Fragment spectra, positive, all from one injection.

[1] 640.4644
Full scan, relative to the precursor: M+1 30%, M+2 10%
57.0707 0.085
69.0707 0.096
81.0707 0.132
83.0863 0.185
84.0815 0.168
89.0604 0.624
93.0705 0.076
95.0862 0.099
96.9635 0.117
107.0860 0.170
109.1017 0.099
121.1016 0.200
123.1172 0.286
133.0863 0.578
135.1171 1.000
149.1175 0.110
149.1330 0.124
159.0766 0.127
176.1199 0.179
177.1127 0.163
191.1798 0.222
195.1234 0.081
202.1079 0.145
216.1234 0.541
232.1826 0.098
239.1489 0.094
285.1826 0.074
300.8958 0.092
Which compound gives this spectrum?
Best ion formula, uncertain: C32H66NO11+. This spectrum alone may not be enough to confirm it. (p = 0.79). Retention 5.3 min. Energy setting: 27.5.
Peak assignments: 239.1489: C10H23O6+ | 216.1234: C10H18NO4+ | 202.1079: C9H16NO4+ | 195.1234: C8H19O5+ | 191.1798: C14H23+ | 177.1127: C8H17O4+ | 176.1199: C12H16O+• | 149.1330: C11H17+ | 149.1175: C7H17O3+ | 135.1171: C10H15+ | 133.0863: C6H13O3+ | 123.1172: C9H15+ | 121.1016: C9H13+ | 109.1017: C8H13+ | 107.0860: C8H11+ | 95.0862: C7H11+ | 93.0705: C7H9+ | 89.0604: C4H9O2+ | 83.0863: C6H11+ | 81.0707: C6H9+ | 69.0707: C5H9+ | 57.0707: C4H9+

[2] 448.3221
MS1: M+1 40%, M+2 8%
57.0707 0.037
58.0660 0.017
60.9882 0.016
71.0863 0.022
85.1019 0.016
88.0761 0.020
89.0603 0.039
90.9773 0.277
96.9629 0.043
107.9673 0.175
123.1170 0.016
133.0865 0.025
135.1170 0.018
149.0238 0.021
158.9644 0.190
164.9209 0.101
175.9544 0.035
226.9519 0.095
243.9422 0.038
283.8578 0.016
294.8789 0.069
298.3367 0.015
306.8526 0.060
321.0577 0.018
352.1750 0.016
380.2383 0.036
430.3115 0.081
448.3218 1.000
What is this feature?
Neutral losses: H2O to 430.3115. By mass alone: 135.1170 C10H15+, 133.0865 C6H13O3+, 123.1170 C9H15+, 89.0603 C4H9O2+, 88.0761 C4H10NO+, 85.1019 C6H13+, 71.0863 C5H11+. No formula scored well. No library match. Retention 5.3 min. Energy setting: 27.5.

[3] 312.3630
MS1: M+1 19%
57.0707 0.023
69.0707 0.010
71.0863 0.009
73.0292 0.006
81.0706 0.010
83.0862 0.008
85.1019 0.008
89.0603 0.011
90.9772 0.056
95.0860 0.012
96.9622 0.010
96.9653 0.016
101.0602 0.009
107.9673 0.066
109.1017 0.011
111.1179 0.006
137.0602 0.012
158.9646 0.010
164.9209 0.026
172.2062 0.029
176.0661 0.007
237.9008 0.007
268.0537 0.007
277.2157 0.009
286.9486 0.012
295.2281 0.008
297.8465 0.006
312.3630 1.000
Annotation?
By mass alone: 172.2062 C11H26N+, 109.1017 C8H13+, 101.0602 C5H9O2+, 95.0860 C7H11+, 89.0603 C4H9O2+, 85.1019 C6H13+, 83.0862 C6H11+, 81.0706 C6H9+, 73.0292 C3H5O2+. No formula scored well. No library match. Retention 5.3 min. Energy setting: 27.5.

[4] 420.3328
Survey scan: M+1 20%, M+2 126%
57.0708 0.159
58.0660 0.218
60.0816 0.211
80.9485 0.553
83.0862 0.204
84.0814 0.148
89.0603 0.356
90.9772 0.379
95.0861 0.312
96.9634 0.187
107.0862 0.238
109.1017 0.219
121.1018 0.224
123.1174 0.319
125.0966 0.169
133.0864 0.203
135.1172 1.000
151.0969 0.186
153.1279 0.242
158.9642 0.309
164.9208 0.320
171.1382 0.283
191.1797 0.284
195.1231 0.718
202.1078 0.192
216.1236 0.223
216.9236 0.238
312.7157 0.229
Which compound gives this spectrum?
Best ion formula, uncertain: C22H46NO6+. (p = 0.62). Retention 5.3 min. Energy setting: 27.5.
Peak assignments: 216.1236: C10H18NO4+ | 202.1078: C9H16NO4+ | 195.1231: C8H19O5+ | 191.1797: C14H23+ | 171.1382: C10H19O2+ | 153.1279: C10H17O+ | 151.0969: C6H15O4+ | 135.1172: C10H15+ | 125.0966: C8H13O+ | 123.1174: C9H15+ | 121.1018: C9H13+ | 109.1017: C8H13+ | 107.0862: C8H11+ | 95.0861: C7H11+ | 83.0862: C6H11+ | 57.0708: C4H9+

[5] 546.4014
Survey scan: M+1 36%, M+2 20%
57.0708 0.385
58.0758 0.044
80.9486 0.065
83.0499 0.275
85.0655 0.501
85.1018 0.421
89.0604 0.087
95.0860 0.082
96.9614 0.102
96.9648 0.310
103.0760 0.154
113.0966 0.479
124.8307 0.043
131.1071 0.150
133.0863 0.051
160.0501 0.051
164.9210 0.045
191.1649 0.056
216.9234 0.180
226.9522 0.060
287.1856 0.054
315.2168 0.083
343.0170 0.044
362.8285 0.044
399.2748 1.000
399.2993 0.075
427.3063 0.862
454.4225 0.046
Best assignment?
Formula candidates: C29H56NO8+ 0.73. If C29H56NO8+: peaks explained: 427.3063 C24H43O6+, 399.2748 C22H39O6+, 315.2168 C17H31O5+, 287.1856 C15H27O5+, 191.1649 C10H23O3+, 131.1071 C7H15O2+, 113.0966 C7H13O+, 103.0760 C5H11O2+, 95.0860 C7H11+, 85.1018 C6H13+, 85.0655 C5H9O+, 83.0499 C5H7O+, 57.0708 C4H9+. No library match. Retention 5.4 min. Energy setting: 27.5.

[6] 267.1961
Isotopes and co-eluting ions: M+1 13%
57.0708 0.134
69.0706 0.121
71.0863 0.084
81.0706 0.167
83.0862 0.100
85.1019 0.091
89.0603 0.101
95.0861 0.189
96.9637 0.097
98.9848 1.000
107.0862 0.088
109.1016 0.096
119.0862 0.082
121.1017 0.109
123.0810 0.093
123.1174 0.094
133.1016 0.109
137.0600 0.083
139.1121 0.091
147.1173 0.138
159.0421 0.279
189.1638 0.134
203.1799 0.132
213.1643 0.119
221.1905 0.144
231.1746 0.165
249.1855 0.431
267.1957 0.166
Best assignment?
Ion formula C16H27O3+; adduct and structure open. (p = 0.96). Retention 5.4 min. Energy setting: 27.5.
Peak assignments: 267.1957: precursor | 249.1855: C16H25O2+ loss of H2O | 231.1746: C16H23O+ loss of 2 H2O | 221.1905: C15H25O+ loss of CH2O2 | 213.1643: C16H21+ loss of 3 H2O | 203.1799: C15H23+ loss of CH2O2 + H2O | 189.1638: C14H21+ loss of C2H6O3 | 147.1173: C11H15+ loss of C5H12O3 | 139.1121: C9H15O+ loss of C7H12O2 | 137.0600: C8H9O2+ loss of C8H18O | 133.1016: C10H13+ loss of C6H14O3 | 123.1174: C9H15+ loss of C7H12O3 | 123.0810: C8H11O+ loss of C8H16O2 | 121.1017: C9H13+ loss of C7H14O3 | 119.0862: C9H11+ loss of C7H16O3 | 109.1016: C8H13+ loss of C8H14O3 | 107.0862: C8H11+ loss of C8H16O3 | 95.0861: C7H11+ loss of C9H16O3 | 85.1019: C6H13+ loss of C10H14O3 | 83.0862: C6H11+ loss of C10H16O3 | 81.0706: C6H9+ loss of C10H18O3 | 71.0863: C5H11+ loss of C11H16O3 | 69.0706: C5H9+ loss of C11H18O3 | 57.0708: C4H9+

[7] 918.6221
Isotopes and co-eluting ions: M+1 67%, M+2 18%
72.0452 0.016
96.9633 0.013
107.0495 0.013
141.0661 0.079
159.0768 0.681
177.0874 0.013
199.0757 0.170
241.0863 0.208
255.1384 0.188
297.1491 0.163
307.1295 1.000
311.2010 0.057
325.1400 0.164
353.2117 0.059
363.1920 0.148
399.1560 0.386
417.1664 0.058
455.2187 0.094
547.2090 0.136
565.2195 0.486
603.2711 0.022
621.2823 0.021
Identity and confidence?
By mass alone: 159.0768 C6H11N2O3+, 141.0661 C6H9N2O2+. No formula scored well. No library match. Retention 5.4 min. Energy setting: 27.5.

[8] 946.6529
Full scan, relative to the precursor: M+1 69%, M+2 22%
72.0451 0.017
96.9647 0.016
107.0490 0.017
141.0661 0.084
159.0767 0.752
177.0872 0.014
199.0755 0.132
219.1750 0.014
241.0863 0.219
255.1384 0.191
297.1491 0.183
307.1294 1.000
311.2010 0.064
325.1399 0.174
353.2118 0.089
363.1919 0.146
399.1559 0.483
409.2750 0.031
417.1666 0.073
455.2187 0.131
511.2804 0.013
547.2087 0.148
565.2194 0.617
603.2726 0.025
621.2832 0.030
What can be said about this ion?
By mass alone: 159.0767 C6H11N2O3+, 141.0661 C6H9N2O2+. No formula scored well. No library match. Retention 5.5 min. Energy setting: 27.5.

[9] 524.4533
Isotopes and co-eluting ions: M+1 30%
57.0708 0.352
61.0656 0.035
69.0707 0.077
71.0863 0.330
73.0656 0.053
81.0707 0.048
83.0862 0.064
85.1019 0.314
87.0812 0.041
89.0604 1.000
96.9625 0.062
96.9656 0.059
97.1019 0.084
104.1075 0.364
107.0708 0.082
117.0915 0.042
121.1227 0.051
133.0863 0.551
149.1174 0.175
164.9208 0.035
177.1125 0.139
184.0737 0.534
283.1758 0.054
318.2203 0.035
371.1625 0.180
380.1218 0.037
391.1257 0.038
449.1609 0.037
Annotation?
By mass alone: 149.1174 C7H17O3+, 133.0863 C6H13O3+, 107.0708 C4H11O3+, 104.1075 C5H14NO+, 97.1019 C7H13+, 89.0604 C4H9O2+, 85.1019 C6H13+, 83.0862 C6H11+, 73.0656 C4H9O+. No formula scored well. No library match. Retention 5.6 min. Energy setting: 27.5.

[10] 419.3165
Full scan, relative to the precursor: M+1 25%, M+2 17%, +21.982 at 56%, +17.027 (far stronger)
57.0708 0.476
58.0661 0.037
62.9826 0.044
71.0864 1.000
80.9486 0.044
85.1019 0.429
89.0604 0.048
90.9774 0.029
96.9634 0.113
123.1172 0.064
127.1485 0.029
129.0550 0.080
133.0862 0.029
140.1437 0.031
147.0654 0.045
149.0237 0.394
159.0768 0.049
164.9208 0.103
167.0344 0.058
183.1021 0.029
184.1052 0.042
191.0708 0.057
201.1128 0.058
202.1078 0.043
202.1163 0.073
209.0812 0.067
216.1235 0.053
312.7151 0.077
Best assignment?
By mass alone: 129.0550 C6H9O3+, 123.1172 C9H15+, 85.1019 C6H13+. No formula scored well. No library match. Retention 5.7 min. Energy setting: 27.5.

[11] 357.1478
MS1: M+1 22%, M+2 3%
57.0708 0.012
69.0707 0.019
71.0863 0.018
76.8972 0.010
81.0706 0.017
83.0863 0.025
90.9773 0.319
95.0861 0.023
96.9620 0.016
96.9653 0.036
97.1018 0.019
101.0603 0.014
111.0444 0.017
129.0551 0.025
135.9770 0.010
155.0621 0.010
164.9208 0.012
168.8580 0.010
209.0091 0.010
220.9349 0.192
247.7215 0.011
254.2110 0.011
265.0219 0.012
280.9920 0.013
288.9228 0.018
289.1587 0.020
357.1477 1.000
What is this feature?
Ion formula C24H21O3+; adduct and structure open. Possibly formed in the source. Retention 5.7 min. Energy setting: 27.5.

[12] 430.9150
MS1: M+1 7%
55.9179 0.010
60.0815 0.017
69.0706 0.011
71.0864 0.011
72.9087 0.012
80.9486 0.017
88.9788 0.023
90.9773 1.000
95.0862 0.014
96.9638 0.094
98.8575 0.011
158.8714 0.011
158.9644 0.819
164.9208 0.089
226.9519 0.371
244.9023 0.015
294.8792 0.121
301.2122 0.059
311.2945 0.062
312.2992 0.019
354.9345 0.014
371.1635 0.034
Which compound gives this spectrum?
Likely salt cluster ion: C6H6O12Na7+. (p = 0.84). Retention 5.7 min. Energy setting: 27.5.

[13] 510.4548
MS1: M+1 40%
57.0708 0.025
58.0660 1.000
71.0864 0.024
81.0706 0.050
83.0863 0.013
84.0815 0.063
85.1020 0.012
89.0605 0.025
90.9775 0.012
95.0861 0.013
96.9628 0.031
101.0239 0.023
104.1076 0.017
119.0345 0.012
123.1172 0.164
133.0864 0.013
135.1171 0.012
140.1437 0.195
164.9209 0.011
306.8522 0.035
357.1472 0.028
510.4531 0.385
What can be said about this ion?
By mass alone: 140.1437 C9H18N+, 123.1172 C9H15+, 84.0815 C5H10N+, 81.0706 C6H9+. No formula scored well. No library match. Retention 5.7 min. Energy setting: 27.5.

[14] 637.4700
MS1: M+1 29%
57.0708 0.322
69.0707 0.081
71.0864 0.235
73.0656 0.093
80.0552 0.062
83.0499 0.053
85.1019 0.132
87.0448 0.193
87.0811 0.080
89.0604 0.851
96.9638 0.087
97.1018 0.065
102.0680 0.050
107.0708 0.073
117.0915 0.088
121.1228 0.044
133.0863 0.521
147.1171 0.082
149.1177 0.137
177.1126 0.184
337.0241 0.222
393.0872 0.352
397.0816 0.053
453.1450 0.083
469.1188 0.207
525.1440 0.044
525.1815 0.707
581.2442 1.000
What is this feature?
By mass alone: 149.1177 C7H17O3+, 147.1171 C11H15+, 133.0863 C6H13O3+, 117.0915 C6H13O2+, 107.0708 C4H11O3+, 97.1018 C7H13+, 89.0604 C4H9O2+, 87.0811 C5H11O+, 87.0448 C4H7O2+, 85.1019 C6H13+, 83.0499 C5H7O+. No formula scored well. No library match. Retention 5.7 min. Energy setting: 27.5.

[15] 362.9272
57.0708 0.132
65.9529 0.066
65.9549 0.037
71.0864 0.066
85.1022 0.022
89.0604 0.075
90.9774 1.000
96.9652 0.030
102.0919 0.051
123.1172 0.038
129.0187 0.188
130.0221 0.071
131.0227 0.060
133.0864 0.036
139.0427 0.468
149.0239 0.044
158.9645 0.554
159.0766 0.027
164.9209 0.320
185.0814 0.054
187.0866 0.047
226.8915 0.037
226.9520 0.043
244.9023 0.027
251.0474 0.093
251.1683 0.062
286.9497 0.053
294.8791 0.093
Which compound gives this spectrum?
Likely salt cluster ion: C5H5O10Na6+. (p = 0.94) The spectrum may be mixed. Retention 5.7 min. Energy setting: 27.5.

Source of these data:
Organism or sample type: Homo sapiens
Instrument: Thermo Q Exactive Orbitrap
Clinical group: healthy
Extract: acetonitrile phase (polar lipids)
Material: adipose tissue
This injection: chromatography: Reversed phase; Thermo Accucore C18 (150 x 2.1mm,2.6um); sample source: Abdominal WAT; extraction phase: ACN
Dataset: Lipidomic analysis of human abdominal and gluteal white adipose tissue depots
